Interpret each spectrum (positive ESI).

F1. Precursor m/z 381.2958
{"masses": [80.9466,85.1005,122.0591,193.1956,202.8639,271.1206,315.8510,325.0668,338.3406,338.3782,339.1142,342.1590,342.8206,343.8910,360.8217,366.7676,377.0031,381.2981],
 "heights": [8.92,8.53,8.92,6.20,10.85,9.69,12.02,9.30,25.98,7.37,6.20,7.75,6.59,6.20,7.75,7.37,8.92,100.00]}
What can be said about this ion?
Unknown. RT = 10.7 min

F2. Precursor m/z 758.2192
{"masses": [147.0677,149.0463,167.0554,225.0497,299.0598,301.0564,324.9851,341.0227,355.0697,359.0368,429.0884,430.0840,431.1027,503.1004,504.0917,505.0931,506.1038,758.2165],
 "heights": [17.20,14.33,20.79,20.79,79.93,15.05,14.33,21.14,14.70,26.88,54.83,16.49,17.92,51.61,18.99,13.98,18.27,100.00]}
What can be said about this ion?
Likely siloxane background ion. A better scan would help confirm this. (p = 0.93). RT = 11.3 min

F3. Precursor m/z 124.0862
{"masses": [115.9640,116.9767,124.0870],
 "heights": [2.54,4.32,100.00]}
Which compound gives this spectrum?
Tentative composition C6H10N3+. A better scan would help confirm this. RT = 12.1 min

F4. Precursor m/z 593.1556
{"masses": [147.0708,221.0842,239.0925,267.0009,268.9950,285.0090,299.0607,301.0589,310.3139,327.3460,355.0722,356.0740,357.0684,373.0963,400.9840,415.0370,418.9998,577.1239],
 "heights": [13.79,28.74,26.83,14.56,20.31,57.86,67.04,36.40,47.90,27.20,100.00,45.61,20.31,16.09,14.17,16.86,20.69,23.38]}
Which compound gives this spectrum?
Likely siloxane background ion. A better scan would help confirm this. (p = 0.93). RT = 12.7 min

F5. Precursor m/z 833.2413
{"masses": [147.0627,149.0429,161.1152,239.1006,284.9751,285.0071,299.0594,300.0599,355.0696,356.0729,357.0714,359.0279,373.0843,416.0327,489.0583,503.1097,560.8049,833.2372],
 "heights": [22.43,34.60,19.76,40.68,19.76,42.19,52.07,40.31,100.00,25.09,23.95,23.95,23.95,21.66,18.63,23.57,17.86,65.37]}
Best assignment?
Unknown. RT = 12.8 min

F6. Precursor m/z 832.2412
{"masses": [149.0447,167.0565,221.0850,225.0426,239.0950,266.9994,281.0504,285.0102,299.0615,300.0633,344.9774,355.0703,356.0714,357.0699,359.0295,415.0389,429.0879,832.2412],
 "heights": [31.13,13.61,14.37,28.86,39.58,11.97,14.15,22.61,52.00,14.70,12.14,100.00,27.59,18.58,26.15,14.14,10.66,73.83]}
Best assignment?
Not annotated. RT = 13.1 min

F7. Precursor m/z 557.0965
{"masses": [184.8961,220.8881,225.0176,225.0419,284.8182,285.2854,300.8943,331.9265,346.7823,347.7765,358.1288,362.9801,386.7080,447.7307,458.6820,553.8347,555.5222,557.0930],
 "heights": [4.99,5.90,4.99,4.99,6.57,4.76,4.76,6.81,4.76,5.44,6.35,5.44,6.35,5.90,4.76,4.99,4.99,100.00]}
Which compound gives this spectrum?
Likely inorganic or metal-containing ion. (p = 0.65). RT = 13.1 min

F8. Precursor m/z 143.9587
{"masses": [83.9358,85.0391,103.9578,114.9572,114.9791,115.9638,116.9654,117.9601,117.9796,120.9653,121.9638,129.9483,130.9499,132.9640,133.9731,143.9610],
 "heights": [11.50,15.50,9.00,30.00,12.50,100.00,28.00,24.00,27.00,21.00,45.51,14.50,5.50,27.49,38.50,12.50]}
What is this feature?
Precursor loses CO to 115.9638. RT = 13.2 min

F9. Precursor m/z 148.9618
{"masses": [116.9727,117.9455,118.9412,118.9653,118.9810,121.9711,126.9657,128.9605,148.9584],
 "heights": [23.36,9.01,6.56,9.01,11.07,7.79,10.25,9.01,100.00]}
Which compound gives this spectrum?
Likely inorganic or metal-containing ion. (p = 0.65). RT = 13.3 min

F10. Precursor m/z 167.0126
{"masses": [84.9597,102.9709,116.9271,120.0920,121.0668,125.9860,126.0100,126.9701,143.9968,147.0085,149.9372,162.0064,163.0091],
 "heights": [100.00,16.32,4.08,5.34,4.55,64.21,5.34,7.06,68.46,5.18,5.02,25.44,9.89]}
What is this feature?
Likely inorganic or metal-containing ion. (p = 0.80). RT = 13.5 min

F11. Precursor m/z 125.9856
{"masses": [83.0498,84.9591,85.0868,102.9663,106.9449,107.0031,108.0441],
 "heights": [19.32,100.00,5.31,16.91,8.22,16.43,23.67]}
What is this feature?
Reads as calcium adduct ion (CaC3H4NO2+). (p = 0.65). RT = 14.8 min

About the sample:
Instrument: maXis
Study design: Standards and controls accompanying a study of the metabolome of Belizean sediment. The runs include pure compound standards, a resin blank and sediment extracts made with different solvents.
Run type: standard
Method: maXis
Project: Standards and Controls Relating to Belizean Sediment Metabolome Analysis
Repository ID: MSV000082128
